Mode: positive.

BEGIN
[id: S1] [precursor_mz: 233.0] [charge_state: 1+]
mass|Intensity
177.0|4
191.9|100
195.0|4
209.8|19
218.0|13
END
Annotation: Likely inorganic or metal-containing ion. This scan alone may not settle the call. tR 669 s. CE 35.

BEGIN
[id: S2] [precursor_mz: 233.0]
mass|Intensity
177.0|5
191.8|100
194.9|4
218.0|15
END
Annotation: Likely inorganic or metal-containing ion. tR 651 s. CE 35.

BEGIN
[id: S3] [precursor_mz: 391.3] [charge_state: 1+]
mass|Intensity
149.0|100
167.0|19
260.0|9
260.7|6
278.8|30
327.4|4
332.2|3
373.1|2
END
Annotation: Tentative composition C24H39O4+. tR 649 s. CE 35.

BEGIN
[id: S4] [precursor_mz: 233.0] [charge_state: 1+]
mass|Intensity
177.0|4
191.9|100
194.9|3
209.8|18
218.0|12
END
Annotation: Likely inorganic or metal-containing ion. This scan alone may not settle the call. tR 646 s. CE 35.

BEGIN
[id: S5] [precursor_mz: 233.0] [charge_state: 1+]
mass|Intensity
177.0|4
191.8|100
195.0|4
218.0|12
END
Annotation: Likely inorganic or metal-containing ion. This scan alone may not settle the call. tR 654 s. CE 35.

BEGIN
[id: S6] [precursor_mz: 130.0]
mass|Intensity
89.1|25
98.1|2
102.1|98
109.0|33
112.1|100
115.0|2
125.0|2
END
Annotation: Tentative composition C5H8NO3+. This scan alone may not settle the call. tR 661 s. CE 35.

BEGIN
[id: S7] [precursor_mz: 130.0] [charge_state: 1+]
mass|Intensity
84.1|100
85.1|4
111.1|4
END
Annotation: Tentative composition C5H8NO3+. This scan alone may not settle the call. tR 648 s. CE 35.

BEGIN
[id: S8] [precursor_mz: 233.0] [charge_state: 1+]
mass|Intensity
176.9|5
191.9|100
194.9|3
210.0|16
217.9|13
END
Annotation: Likely inorganic or metal-containing ion. This scan alone may not settle the call. tR 656 s. CE 35.

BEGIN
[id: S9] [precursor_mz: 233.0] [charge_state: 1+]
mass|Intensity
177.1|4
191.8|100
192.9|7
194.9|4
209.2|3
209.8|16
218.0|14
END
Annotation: Likely inorganic or metal-containing ion. This scan alone may not settle the call. tR 666 s. CE 35.

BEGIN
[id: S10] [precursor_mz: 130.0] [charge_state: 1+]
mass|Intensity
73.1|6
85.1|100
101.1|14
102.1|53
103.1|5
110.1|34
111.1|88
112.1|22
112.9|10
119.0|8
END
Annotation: Tentative composition C5H8NO3+. tR 655 s. CE 35.

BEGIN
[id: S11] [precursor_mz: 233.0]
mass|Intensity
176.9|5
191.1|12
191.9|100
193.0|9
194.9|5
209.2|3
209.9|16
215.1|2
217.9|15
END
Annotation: Likely inorganic or metal-containing ion. This scan alone may not settle the call. tR 658 s. CE 35.

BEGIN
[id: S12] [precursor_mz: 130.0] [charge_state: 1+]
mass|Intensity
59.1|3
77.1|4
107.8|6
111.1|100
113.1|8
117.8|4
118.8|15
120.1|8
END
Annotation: Tentative composition C5H8NO3+. tR 653 s. CE 35.

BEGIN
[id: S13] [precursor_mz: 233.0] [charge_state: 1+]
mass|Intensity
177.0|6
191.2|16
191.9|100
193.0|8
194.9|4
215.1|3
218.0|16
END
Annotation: Likely inorganic or metal-containing ion. This scan alone may not settle the call. tR 661 s. CE 35.

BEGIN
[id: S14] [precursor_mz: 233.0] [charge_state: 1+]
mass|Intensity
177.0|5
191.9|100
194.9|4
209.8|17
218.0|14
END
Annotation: Likely inorganic or metal-containing ion. tR 648 s. CE 35.

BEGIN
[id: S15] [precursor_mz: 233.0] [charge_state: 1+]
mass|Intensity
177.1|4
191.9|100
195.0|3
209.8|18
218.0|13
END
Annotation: Likely inorganic or metal-containing ion. This scan alone may not settle the call. tR 671 s. CE 35.

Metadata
Listed for the study as a whole: Physcomitrium patens, blank sample
Mass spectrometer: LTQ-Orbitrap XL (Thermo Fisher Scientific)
Sample: organism: Physcomitrium patens; treatment: 18O treatment; tissue: gametophore; strain: Gransden
Study: Physcomitrella patens metabolite analysis using stable isotopes
Accession: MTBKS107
